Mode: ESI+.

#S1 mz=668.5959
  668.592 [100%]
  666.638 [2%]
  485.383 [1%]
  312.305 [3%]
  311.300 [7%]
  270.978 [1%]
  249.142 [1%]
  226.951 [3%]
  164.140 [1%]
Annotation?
Tentative composition C44H78NO3+. This scan alone may not settle the call. It comes off at 638 s.

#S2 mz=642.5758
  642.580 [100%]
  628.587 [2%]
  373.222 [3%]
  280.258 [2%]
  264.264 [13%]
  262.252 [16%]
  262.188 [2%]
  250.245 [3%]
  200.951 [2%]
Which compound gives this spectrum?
Tentative composition C42H76NO3+. This scan alone may not settle the call. It comes off at 641 s.

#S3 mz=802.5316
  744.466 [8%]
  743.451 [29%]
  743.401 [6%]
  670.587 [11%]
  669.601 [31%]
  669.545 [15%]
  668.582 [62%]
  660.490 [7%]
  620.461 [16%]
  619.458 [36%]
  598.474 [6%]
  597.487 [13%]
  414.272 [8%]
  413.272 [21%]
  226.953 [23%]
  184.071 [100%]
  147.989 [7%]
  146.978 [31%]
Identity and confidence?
Tentative composition C46H77NO8P+. It comes off at 643 s.

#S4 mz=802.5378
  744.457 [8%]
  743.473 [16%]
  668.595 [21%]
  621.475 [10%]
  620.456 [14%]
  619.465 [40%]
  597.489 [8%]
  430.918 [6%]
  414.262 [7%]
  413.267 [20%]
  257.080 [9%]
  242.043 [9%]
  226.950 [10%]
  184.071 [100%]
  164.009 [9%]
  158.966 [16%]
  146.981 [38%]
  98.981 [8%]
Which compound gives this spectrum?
Likely formula C46H78NO9P ([M+H-H2O]+, ion C46H77NO8P+). Likely class: Glycerophospholipids. It comes off at 652 s.
Peak assignments: m/z 164.009 C4H7NO4P+; m/z 744.457 C42H67NO8P+ loss of C4H10

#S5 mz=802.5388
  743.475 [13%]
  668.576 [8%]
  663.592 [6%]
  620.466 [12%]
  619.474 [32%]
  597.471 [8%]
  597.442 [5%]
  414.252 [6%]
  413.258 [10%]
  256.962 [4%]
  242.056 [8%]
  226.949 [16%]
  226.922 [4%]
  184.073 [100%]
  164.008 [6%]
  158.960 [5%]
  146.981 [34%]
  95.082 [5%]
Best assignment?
Likely formula C46H78NO9P ([M+H-H2O]+, ion C46H77NO8P+). Likely class: Glycerophospholipids. It comes off at 653 s.
Peak assignments: m/z 164.008 C4H7NO4P+; m/z 242.056 C10H13NO4P+

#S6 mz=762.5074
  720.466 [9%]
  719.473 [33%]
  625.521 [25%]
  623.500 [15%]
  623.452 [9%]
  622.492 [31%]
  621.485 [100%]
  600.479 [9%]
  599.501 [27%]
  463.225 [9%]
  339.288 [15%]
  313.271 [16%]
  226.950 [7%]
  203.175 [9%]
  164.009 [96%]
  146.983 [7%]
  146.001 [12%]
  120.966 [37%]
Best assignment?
Likely formula C41H74NO8P ([M+Na]+, ion C41H74NNaO8P+). Likely class: Glycerophospholipids. This scan alone may not settle the call. It comes off at 656 s.
Peak assignments: m/z 146.001 C4H5NO3P+; m/z 146.983 C4H4O4P+; m/z 313.271 C19H37O3+

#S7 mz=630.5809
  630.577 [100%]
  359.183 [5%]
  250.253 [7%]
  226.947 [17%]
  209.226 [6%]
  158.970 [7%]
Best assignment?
Tentative composition C39H77NNaO3+. This scan alone may not settle the call. It comes off at 662 s.

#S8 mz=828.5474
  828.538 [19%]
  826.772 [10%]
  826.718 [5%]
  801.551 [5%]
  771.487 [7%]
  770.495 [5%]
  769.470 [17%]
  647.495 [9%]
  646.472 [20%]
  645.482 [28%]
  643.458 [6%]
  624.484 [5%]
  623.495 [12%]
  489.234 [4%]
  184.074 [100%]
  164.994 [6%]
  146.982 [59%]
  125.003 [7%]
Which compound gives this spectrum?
Tentative composition C46H80NNaO8P+. Likely class: Glycerophospholipids. It comes off at 678 s.
Peak assignments: m/z 146.982 C2H5NaO4P+; m/z 769.470 C43H71NaO8P+ loss of C3H9N; m/z 771.487 C43H73NaO8P+ loss of C3H7N

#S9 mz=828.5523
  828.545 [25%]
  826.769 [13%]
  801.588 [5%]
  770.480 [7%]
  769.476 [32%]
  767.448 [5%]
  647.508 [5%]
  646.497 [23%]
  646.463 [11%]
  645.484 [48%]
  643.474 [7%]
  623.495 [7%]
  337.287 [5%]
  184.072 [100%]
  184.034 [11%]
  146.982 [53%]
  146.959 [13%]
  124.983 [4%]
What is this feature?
Tentative composition C46H80NNaO8P+. It comes off at 679 s.
Peak assignments: m/z 124.983 C3H2NaO4+; m/z 146.982 C2H5NaO4P+; m/z 769.476 C43H71NaO8P+ loss of C3H9N; m/z 828.545 precursor

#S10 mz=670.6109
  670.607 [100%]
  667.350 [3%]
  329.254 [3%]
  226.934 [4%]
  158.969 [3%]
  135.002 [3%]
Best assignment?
Tentative composition C44H80NO3+. This scan alone may not settle the call. It comes off at 684 s.

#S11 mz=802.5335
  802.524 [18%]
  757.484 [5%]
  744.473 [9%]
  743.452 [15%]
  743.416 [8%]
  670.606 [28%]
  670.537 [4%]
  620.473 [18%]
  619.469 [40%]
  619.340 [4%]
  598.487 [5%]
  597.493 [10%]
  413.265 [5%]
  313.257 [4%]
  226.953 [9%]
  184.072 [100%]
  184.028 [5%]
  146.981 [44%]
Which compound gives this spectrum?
Likely the lipid PC 38:8 (C46H76NO8P, [M+H]+). It comes off at 685 s.
Peak assignments: m/z 619.340 C34H52O8P+ loss of C12H25N; m/z 757.484 C44H70O8P+ loss of C2H7N

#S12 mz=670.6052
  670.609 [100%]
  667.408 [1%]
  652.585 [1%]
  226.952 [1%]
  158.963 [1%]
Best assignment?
Reads as inorganic or metal-containing ion. This scan alone may not settle the call. It comes off at 686 s.

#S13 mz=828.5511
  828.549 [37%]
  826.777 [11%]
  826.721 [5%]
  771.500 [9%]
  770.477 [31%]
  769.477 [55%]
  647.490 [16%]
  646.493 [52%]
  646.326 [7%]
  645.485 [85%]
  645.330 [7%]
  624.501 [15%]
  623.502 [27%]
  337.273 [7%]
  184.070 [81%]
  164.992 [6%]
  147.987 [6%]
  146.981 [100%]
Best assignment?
Ion formula C46H80NNaO8P+; adduct and structure open. Likely class: Glycerophospholipids. This scan alone may not settle the call. It comes off at 689 s.
Peak assignments: m/z 146.981 C2H5NaO4P+; m/z 164.992 C2H7NaO5P+; m/z 769.477 C43H71NaO8P+ loss of C3H9N; m/z 770.477 C42H70NNaO8P+ loss of C4H10; m/z 828.549 precursor

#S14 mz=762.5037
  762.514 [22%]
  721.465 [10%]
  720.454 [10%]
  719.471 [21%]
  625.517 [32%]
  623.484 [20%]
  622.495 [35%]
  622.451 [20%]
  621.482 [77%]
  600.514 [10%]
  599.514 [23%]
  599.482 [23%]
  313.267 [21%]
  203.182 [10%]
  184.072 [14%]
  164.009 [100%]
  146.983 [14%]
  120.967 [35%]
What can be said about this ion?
Tentative composition C43H73NO8P+. It comes off at 690 s.
Peak assignments: m/z 120.967 C2H2O4P+; m/z 146.983 C4H4O4P+; m/z 164.009 C4H7NO4P+; m/z 622.495 C37H69NO4P+ loss of C6H4O4; m/z 625.517 C41H69O4+ loss of C2H4NO4P; m/z 720.454 C40H67NO8P+ loss of C3H6

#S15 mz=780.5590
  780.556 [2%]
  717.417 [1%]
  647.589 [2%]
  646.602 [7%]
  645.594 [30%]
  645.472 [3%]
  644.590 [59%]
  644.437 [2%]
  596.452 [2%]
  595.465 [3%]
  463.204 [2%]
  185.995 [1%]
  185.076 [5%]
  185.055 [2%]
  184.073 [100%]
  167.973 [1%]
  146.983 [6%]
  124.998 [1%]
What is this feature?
Tentative composition C44H79NO8P+. This scan alone may not settle the call. It comes off at 691 s.
Peak assignments: m/z 146.983 C4H4O4P+; m/z 780.556 precursor

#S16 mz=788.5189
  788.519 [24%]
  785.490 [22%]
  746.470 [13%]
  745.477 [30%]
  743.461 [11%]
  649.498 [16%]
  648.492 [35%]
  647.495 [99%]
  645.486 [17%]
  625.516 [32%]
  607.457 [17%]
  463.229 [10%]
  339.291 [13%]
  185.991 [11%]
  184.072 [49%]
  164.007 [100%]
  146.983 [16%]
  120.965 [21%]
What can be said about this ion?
Tentative composition C45H75NO8P+. It comes off at 697 s.
Peak assignments: m/z 146.983 C4H4O4P+; m/z 625.516 C41H69O4+ loss of C4H6NO4P; m/z 743.461 C43H68O8P+ loss of C2H7N; m/z 745.477 C43H70O8P+ loss of C2H5N; m/z 746.470 C42H69NO8P+ loss of C3H6; m/z 788.519 precursor

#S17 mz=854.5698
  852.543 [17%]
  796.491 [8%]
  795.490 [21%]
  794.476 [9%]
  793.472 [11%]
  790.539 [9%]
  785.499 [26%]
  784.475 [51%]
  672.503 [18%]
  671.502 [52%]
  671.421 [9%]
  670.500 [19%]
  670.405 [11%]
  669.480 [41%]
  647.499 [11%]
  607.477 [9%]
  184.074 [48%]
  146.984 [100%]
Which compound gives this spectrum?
Tentative composition C48H82NNaO8P+. This scan alone may not settle the call. It comes off at 701 s.
Peak assignments: m/z 146.984 C4H4O4P+; m/z 785.499 C44H75NaO8P+ loss of C4H7N; m/z 795.490 C45H73NaO8P+ loss of C3H9N

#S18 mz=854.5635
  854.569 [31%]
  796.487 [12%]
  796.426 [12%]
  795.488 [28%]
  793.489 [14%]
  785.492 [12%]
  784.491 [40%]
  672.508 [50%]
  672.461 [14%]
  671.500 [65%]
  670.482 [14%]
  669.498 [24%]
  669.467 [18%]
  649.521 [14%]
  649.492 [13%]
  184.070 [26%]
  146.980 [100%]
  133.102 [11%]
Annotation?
Tentatively the lipid PC 40:7 (C48H82NO8P, [M+Na]+). It comes off at 720 s.
Peak assignments: m/z 133.102 C10H13+; m/z 146.980 C2H5NaO4P+; m/z 784.491 C43H72NNaO8P+ loss of C5H10; m/z 795.488 C45H73NaO8P+ loss of C3H9N; m/z 796.487 C44H72NNaO8P+ loss of C4H10; m/z 854.569 precursor

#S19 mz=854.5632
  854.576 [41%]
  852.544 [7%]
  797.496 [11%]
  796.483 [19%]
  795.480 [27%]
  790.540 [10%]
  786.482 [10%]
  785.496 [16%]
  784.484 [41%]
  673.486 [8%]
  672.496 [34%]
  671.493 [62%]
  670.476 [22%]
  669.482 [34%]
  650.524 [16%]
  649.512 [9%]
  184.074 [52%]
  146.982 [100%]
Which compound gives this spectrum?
Likely formula C48H82NO8P ([M+Na]+, ion C48H82NNaO8P+). Likely class: Glycerophospholipids. This scan alone may not settle the call. It comes off at 722 s.
Peak assignments: m/z 146.982 C2H5NaO4P+; m/z 784.484 C43H72NNaO8P+ loss of C5H10; m/z 796.483 C44H72NNaO8P+ loss of C4H10

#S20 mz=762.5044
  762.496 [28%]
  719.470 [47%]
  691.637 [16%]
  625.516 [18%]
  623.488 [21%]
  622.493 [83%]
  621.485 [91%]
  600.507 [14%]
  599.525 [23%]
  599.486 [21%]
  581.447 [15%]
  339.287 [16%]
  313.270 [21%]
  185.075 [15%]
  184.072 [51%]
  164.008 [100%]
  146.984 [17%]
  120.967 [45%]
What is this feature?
Tentative composition C43H73NO8P+. Likely class: Glycerophospholipids. It comes off at 724 s.
Peak assignments: m/z 120.967 C2H2O4P+; m/z 146.984 C4H4O4P+; m/z 313.270 C19H37O3+; m/z 339.287 C21H39O3+; m/z 621.485 C41H65O4+ loss of C2H8NO4P; m/z 622.493 C37H69NO4P+ loss of C6H4O4; m/z 625.516 C41H69O4+ loss of C2H4NO4P; m/z 719.470 C41H68O8P+ loss of C2H5N; m/z 762.496 precursor

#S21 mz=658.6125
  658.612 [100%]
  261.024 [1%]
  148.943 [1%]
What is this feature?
Tentative composition C43H80NO3+. This scan alone may not settle the call. It comes off at 726 s.

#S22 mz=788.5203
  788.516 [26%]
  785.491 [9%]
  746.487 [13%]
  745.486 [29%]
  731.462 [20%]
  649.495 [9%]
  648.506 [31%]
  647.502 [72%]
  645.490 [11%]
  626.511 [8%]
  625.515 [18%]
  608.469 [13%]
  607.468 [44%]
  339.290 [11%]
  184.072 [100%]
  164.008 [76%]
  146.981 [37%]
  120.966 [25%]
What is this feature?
Tentative composition C45H75NO8P+. It comes off at 727 s.
Peak assignments: m/z 339.290 C21H39O3+; m/z 647.502 C43H67O4+ loss of C2H8NO4P; m/z 731.462 C42H68O8P+ loss of C3H7N; m/z 745.486 C43H70O8P+ loss of C2H5N; m/z 788.516 precursor

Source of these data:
Source given for the study: animalia
Instrument: maXis
Preparation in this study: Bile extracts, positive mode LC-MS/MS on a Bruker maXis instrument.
Material: gallbladder
Method: positive mode LC-MS/MS, maXis
Title: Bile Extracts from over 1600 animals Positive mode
